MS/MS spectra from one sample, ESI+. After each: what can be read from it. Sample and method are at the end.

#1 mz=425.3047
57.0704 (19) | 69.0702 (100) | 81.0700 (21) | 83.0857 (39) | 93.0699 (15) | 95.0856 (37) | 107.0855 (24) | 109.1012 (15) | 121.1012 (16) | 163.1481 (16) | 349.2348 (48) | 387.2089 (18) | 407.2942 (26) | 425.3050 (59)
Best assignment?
Ion formula C28H41O3+; adduct and structure open. This scan alone may not settle the call. (p = 0.90). tR 6.8 min.
Peak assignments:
  425.3050 C28H41O3+ precursor
  407.2942 C28H39O2+ (loss of H2O)
  163.1481 C12H19+
  109.1012 C8H13+
  107.0855 C8H11+
  95.0856 C7H11+
  93.0699 C7H9+
  83.0857 C6H11+
  81.0700 C6H9+
  69.0702 C5H9+
  57.0704 C4H9+

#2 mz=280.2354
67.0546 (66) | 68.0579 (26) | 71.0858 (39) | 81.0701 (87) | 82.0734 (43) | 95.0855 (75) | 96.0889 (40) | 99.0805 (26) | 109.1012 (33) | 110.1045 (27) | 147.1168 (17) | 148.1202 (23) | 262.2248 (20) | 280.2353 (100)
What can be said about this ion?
Ion formula C18H31O2+; adduct and structure open. Class: Fatty Acyls. What was isolated is the M+1 isotope of that ion. (p = 0.98). tR 6.8 min.

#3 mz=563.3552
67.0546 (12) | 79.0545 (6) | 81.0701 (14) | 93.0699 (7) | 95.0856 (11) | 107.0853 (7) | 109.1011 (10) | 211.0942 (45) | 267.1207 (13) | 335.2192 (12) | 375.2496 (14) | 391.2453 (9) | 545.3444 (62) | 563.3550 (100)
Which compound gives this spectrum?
Ion formula probably C30H52NaO8+. (p = 0.79). tR 6.8 min.
Peak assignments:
  563.3550 C30H52NaO8+ precursor
  545.3444 C30H50NaO7+ (loss of H2O)
  391.2453 C21H36NaO5+ (loss of C9H16O3)
  375.2496 C21H36NaO4+ (loss of C9H16O4)
  335.2192 C18H32NaO4+
  267.1207 C12H20NaO5+
  211.0942 C9H16NaO4+
  109.1011 C8H13+
  107.0853 C8H11+
  95.0856 C7H11+
  93.0699 C7H9+
  81.0701 C6H9+
  79.0545 C6H7+
  67.0546 C5H7+

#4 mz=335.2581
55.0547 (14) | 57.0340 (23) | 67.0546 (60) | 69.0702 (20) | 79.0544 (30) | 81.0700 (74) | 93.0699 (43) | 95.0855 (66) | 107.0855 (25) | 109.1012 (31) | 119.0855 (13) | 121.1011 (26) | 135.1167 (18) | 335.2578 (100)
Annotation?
A weak lead: MG 18:3, C21H36O4, [M+H-H2O]+. (p = 0.60). tR 6.9 min.
Peak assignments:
  335.2578 C21H35O3+ precursor
  119.0855 C9H11+
  109.1012 C8H13+
  107.0855 C8H11+
  95.0855 C7H11+
  93.0699 C7H9+
  81.0700 C6H9+
  79.0544 C6H7+
  69.0702 C5H9+
  67.0546 C5H7+
  57.0340 C3H5O+
  55.0547 C4H7+

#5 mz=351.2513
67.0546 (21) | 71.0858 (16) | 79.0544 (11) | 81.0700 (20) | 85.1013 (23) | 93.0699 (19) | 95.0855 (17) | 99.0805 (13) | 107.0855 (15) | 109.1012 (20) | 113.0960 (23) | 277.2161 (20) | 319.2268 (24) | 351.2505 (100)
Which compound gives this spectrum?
Fragments with one fitting formula: 113.0960 C7H13O+, 109.1012 C8H13+, 107.0855 C8H11+, 99.0805 C6H11O+, 95.0855 C7H11+, 93.0699 C7H9+, 85.1013 C6H13+, 81.0700 C6H9+, 79.0544 C6H7+, 71.0858 C5H11+, 67.0546 C5H7+. tR 6.7 min.

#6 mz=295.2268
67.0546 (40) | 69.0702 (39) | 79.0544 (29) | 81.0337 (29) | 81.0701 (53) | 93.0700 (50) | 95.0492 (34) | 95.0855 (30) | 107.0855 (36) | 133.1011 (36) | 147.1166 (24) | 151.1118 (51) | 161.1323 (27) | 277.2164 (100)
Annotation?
Likely formula C18H30O3 ([M+H]+, ion C18H31O3+). (p = 0.99). tR 6.7 min.
Peak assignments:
  277.2164 C18H29O2+ (loss of H2O)
  161.1323 C12H17+ (loss of C6H14O3)
  151.1118 C10H15O+ (loss of C8H16O2)
  107.0855 C8H11+ (loss of C10H20O3)
  95.0855 C7H11+
  95.0492 C6H7O+
  93.0700 C7H9+
  81.0701 C6H9+
  81.0337 C5H5O+
  79.0544 C6H7+
  69.0702 C5H9+
  67.0546 C5H7+

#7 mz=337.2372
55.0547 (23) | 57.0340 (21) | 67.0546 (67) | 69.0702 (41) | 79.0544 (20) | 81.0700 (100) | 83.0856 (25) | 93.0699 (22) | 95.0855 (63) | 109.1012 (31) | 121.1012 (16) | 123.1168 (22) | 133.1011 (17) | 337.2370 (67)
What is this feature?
Ion formula C20H33O4+; adduct and structure open. This scan alone may not settle the call. (p = 0.97). tR 6.8 min.
Peak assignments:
  337.2370 C20H33O4+ precursor
  123.1168 C9H15+
  109.1012 C8H13+
  95.0855 C7H11+
  93.0699 C7H9+
  83.0856 C6H11+
  81.0700 C6H9+
  79.0544 C6H7+
  69.0702 C5H9+
  67.0546 C5H7+
  57.0340 C3H5O+
  55.0547 C4H7+

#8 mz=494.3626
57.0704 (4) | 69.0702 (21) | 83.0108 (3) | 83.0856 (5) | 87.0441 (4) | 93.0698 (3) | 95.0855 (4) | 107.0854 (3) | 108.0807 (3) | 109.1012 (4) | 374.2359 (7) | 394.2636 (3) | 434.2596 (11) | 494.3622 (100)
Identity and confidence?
Fragments with one fitting formula: 109.1012 C8H13+, 108.0807 C7H10N+, 107.0854 C8H11+, 95.0855 C7H11+, 93.0698 C7H9+, 87.0441 C4H7O2+, 83.0856 C6H11+, 69.0702 C5H9+. tR 7.0 min.

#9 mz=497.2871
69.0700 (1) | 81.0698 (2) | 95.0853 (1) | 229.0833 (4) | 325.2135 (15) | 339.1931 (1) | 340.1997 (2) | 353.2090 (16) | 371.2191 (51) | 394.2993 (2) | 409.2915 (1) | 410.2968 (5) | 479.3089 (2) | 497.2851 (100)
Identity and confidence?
Likely formula C28H42O6 ([M+Na]+, ion C28H42NaO6+). (p = 0.84). tR 6.6 min.
Peak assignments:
  497.2851 C28H42NaO6+ precursor
  371.2191 C21H32NaO4+ (loss of C7H10O2)
  353.2090 C21H30NaO3+ (loss of C7H12O3)
  325.2135 C20H30NaO2+ (loss of C8H12O4)
  229.0833 C12H14NaO3+

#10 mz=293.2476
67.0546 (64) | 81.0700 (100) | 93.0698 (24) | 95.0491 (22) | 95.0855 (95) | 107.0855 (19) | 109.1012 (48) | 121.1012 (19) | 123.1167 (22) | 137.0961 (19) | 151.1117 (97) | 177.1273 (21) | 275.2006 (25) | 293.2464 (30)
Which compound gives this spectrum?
A weak lead: FA 18:3 methyl ester, C19H32O2, [M+H]+. (p = 0.57). tR 7.1 min.
Peak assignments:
  293.2464 C19H33O2+ precursor
  177.1273 C12H17O+ (loss of C7H16O)
  151.1117 C10H15O+ (loss of C9H18O)
  137.0961 C9H13O+ (loss of C10H20O)
  123.1167 C9H15+ (loss of C10H18O2)
  109.1012 C8H13+ (loss of C11H20O2)
  107.0855 C8H11+ (loss of C11H22O2)
  95.0855 C7H11+ (loss of C12H22O2)
  95.0491 C6H7O+ (loss of C13H26O)
  93.0698 C7H9+
  81.0700 C6H9+
  67.0546 C5H7+

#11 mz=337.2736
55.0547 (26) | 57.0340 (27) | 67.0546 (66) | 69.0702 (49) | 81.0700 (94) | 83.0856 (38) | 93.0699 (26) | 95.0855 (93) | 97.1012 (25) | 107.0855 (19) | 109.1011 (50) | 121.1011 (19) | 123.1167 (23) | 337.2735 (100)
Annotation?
Probably MG 18:2, C21H38O4, as [M+H-H2O]+. (p = 0.70). tR 7.3 min.
Peak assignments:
  337.2735 C21H37O3+ precursor
  123.1167 C9H15+
  109.1011 C8H13+
  107.0855 C8H11+
  97.1012 C7H13+
  95.0855 C7H11+
  93.0699 C7H9+
  83.0856 C6H11+
  81.0700 C6H9+
  69.0702 C5H9+
  67.0546 C5H7+
  57.0340 C3H5O+
  55.0547 C4H7+

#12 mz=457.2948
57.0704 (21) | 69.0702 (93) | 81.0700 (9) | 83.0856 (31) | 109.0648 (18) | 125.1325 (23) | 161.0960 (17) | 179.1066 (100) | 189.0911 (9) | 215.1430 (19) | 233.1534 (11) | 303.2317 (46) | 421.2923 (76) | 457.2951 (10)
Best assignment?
Ion formula C28H41O5+; adduct and structure open. This scan alone may not settle the call. (p = 0.97). tR 7.3 min.
Peak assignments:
  457.2951 C28H41O5+ precursor
  303.2317 C20H31O2+ (loss of C8H10O3)
  233.1534 C15H21O2+
  215.1430 C15H19O+
  189.0911 C12H13O2+
  179.1066 C11H15O2+
  161.0960 C11H13O+
  125.1325 C9H17+
  109.0648 C7H9O+
  83.0856 C6H11+
  81.0700 C6H9+
  69.0702 C5H9+
  57.0704 C4H9+

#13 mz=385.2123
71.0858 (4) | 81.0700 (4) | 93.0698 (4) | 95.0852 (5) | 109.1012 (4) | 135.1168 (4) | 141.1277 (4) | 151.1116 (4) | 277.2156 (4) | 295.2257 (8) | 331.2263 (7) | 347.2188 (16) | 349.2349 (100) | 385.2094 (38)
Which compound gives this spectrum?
Losses from the precursor: HCl to 349.2349. Fragments with one fitting formula: 95.0852 C7H11+. tR 7.0 min.

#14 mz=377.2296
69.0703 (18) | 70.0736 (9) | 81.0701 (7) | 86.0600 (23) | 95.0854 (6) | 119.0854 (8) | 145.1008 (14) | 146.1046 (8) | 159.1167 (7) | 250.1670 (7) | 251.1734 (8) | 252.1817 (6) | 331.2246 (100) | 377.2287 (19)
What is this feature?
Likely formula C20H34O5 ([M+Na]+, ion C20H34NaO5+). (p = 0.76). tR 7.4 min.
Peak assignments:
  377.2287 C20H34NaO5+ precursor
  331.2246 C19H32NaO3+ (loss of CH2O2)
  159.1167 C12H15+
  119.0854 C9H11+
  95.0854 C7H11+
  81.0701 C6H9+
  69.0703 C5H9+

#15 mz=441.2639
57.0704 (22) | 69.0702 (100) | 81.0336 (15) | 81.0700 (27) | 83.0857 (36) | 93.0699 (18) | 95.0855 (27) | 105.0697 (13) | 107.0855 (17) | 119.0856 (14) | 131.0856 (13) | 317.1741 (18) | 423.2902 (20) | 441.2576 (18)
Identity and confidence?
Ion formula probably C27H37O5+. (p = 0.55). tR 6.8 min.
Peak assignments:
  317.1741 C19H25O4+ (loss of C8H12O)
  119.0856 C9H11+
  107.0855 C8H11+
  105.0697 C8H9+
  95.0855 C7H11+
  93.0699 C7H9+
  83.0857 C6H11+
  81.0700 C6H9+
  81.0336 C5H5O+
  69.0702 C5H9+
  57.0704 C4H9+

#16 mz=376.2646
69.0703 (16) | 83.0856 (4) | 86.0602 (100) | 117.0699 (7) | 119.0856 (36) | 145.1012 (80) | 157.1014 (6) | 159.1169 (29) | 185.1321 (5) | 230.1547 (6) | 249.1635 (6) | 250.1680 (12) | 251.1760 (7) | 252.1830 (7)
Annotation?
Ion formula probably C26H34NO+. (p = 0.58). tR 7.4 min.
Peak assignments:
  249.1635 C19H21+ (loss of C7H13NO)
  230.1547 C15H20NO+ (loss of C11H14)
  185.1321 C14H17+ (loss of C12H17NO)
  159.1169 C12H15+
  157.1014 C12H13+
  119.0856 C9H11+
  117.0699 C9H9+
  86.0602 C4H8NO+
  83.0856 C6H11+
  69.0703 C5H9+

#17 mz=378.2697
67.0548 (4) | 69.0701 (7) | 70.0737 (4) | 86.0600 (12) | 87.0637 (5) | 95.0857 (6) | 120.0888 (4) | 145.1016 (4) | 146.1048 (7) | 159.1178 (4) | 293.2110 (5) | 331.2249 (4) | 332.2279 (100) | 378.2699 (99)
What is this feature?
Losses from the precursor: C2H6O to 332.2279. Fragments with one fitting formula: 95.0857 C7H11+, 86.0600 C4H8NO+, 69.0701 C5H9+. tR 7.4 min.

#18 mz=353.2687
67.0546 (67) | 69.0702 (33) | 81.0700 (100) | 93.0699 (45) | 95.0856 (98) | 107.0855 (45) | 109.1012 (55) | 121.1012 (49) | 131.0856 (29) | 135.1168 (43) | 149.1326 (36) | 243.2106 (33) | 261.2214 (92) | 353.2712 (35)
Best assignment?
A weak lead: MG 18:3, C21H36O4, [M+H]+. (p = 0.57). tR 7.2 min.
Peak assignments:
  353.2712 C21H37O4+ precursor
  261.2214 C18H29O+ (loss of C3H8O3)
  243.2106 C18H27+ (loss of C3H10O4)
  149.1326 C11H17+
  109.1012 C8H13+
  107.0855 C8H11+
  95.0856 C7H11+
  93.0699 C7H9+
  81.0700 C6H9+
  69.0702 C5H9+
  67.0546 C5H7+

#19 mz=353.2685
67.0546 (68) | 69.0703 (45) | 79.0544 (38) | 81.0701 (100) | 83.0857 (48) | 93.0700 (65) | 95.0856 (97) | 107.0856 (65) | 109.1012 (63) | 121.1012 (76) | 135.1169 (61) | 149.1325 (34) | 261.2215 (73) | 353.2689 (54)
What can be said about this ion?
A weak lead: MG 18:3, C21H36O4, [M+H]+. (p = 0.57). tR 6.6 min.
Peak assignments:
  353.2689 C21H37O4+ precursor
  261.2215 C18H29O+ (loss of C3H8O3)
  149.1325 C11H17+
  109.1012 C8H13+
  107.0856 C8H11+
  95.0856 C7H11+
  93.0700 C7H9+
  83.0857 C6H11+
  81.0701 C6H9+
  79.0544 C6H7+
  69.0703 C5H9+
  67.0546 C5H7+

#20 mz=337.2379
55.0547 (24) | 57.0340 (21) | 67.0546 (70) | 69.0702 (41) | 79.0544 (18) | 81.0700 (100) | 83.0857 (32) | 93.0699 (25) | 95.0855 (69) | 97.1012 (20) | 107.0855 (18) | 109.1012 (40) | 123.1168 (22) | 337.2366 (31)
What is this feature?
Ion formula C20H33O4+; adduct and structure open. This scan alone may not settle the call. (p = 0.92). tR 7.4 min.
Peak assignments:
  337.2366 C20H33O4+ precursor
  123.1168 C9H15+
  109.1012 C8H13+
  107.0855 C8H11+
  97.1012 C7H13+
  95.0855 C7H11+
  93.0699 C7H9+
  83.0857 C6H11+
  81.0700 C6H9+
  79.0544 C6H7+
  69.0702 C5H9+
  67.0546 C5H7+
  57.0340 C3H5O+
  55.0547 C4H7+

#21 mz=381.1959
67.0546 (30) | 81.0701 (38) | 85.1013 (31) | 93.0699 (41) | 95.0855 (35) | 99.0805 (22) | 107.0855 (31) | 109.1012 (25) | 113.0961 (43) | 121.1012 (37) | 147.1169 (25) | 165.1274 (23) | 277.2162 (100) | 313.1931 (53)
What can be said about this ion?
Fragments with one fitting formula: 165.1274 C11H17O+, 113.0961 C7H13O+, 109.1012 C8H13+, 107.0855 C8H11+, 99.0805 C6H11O+, 95.0855 C7H11+, 93.0699 C7H9+, 85.1013 C6H13+, 81.0701 C6H9+, 67.0546 C5H7+. tR 6.7 min.

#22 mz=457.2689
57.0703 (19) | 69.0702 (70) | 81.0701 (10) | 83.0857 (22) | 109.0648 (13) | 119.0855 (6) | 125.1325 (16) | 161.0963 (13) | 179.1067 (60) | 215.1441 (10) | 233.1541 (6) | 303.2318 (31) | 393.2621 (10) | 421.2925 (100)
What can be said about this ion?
Losses from the precursor: HCl to 421.2925. Fragments with one fitting formula: 125.1325 C9H17+, 119.0855 C9H11+, 109.0648 C7H9O+, 83.0857 C6H11+, 81.0701 C6H9+, 69.0702 C5H9+, 57.0703 C4H9+. tR 7.4 min.

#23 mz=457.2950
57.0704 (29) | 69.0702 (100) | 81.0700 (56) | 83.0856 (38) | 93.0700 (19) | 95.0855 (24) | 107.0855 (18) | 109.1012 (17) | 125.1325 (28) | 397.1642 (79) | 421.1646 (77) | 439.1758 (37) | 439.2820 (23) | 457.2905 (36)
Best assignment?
Ion formula probably C28H41O5+. (p = 0.89). tR 6.8 min.
Peak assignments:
  457.2905 C28H41O5+ precursor
  125.1325 C9H17+
  109.1012 C8H13+
  107.0855 C8H11+
  95.0855 C7H11+
  93.0700 C7H9+
  83.0856 C6H11+
  81.0700 C6H9+
  69.0702 C5H9+
  57.0704 C4H9+

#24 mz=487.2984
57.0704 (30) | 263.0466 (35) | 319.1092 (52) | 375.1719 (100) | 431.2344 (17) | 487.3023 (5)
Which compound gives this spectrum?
[M+H]+ of C29H43O4P; best candidate, uncertain: CC(C)(C)c1cc2c(c(C(C)(C)C)c1)OP(=O)(O)Oc1c(cc(C(C)(C)C)cc1C(C)(C)C)C2. (p = 0.54). tR 7.3 min.
Structure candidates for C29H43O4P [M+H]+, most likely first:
  CC(C)(C)c1cc2c(c(C(C)(C)C)c1)OP(=O)(O)Oc1c(cc(C(C)(C)C)cc1C(C)(C)C)C2 (54%)
  CC(C)(C)c1ccc2c(C(C)(C)C)c1Cc1c(C(C)(C)C)ccc(c1C(C)(C)C)OP(=O)(O)O2 (4%)
  COP1(=O)Oc2c(cc(C(C)(C)C)cc2C(C)(C)C)-c2cc(C(C)(C)C)cc(C(C)(C)C)c2O1 (4%)
  CC(C)(C)c1cc2c(c(C(C)(C)C)c1)Cc1c(cc(C(C)(C)C)cc1C(C)(C)C)OP(=O)(O)O2 (4%)
  none of these (34%)
Peak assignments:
  487.3023 C29H44O4P+ precursor
  431.2344 C25H36O4P+ (loss of C4H8)
  375.1719 C21H28O4P+ (loss of C8H16)
  319.1092 C17H20O4P+ (loss of C12H24)
  263.0466 C13H12O4P+
  57.0704 C4H9+

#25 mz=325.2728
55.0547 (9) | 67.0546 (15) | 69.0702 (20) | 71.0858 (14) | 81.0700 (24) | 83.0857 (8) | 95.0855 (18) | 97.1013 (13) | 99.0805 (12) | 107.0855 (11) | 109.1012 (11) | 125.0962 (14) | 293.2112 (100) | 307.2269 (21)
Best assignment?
Ion formula C20H37O3+; adduct and structure open. (p = 0.98). tR 7.1 min.
Peak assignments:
  125.0962 C8H13O+
  109.1012 C8H13+
  107.0855 C8H11+
  99.0805 C6H11O+
  97.1013 C7H13+
  95.0855 C7H11+
  83.0857 C6H11+
  81.0700 C6H9+
  71.0858 C5H11+
  69.0702 C5H9+
  67.0546 C5H7+
  55.0547 C4H7+

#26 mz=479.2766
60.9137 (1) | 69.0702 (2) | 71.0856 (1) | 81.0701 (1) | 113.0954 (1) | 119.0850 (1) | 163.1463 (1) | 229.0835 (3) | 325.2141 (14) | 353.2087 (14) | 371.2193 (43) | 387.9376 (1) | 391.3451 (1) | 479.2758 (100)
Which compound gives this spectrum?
Ion formula probably C28H40NaO5+. (p = 0.68). tR 7.3 min.
Peak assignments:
  479.2758 C28H40NaO5+ precursor
  371.2193 C21H32NaO4+ (loss of C7H8O)
  353.2087 C21H30NaO3+ (loss of C7H10O2)
  325.2141 C20H30NaO2+ (loss of C8H10O3)
  229.0835 C12H14NaO3+

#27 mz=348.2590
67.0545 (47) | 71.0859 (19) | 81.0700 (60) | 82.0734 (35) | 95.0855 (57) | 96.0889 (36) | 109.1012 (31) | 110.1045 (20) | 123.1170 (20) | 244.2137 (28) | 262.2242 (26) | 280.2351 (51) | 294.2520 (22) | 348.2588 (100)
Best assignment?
Ion formula probably C20H36NaO3+. What was isolated is the M+1 isotope of that ion. (p = 0.52). tR 7.6 min.

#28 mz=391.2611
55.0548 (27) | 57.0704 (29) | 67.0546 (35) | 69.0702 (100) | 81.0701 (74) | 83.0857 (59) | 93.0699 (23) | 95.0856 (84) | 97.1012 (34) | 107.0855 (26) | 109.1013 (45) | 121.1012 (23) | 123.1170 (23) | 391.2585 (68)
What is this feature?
Ion formula probably C22H40KO3+. This ion alone may not settle the call. (p = 0.64). tR 6.6 min.
Peak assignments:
  391.2585 C22H40KO3+ precursor
  123.1170 C9H15+
  109.1013 C8H13+
  107.0855 C8H11+
  97.1012 C7H13+
  95.0856 C7H11+
  93.0699 C7H9+
  83.0857 C6H11+
  81.0701 C6H9+
  69.0702 C5H9+
  67.0546 C5H7+
  57.0704 C4H9+
  55.0548 C4H7+

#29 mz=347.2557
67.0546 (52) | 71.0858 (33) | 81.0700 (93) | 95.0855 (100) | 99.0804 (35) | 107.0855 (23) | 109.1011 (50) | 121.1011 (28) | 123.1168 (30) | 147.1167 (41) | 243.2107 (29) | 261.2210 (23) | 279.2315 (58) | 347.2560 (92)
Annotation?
Candidate ion formulas, none certain: C20H36NaO3+ (score 0.19, explains 100%). Fragments with one fitting formula: 123.1168 C9H15+, 109.1011 C8H13+, 107.0855 C8H11+, 99.0804 C6H11O+, 95.0855 C7H11+, 81.0700 C6H9+, 71.0858 C5H11+, 67.0546 C5H7+. tR 7.6 min.

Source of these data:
Source given for the study: environmental samples
MS platform: Q Exactive
Method: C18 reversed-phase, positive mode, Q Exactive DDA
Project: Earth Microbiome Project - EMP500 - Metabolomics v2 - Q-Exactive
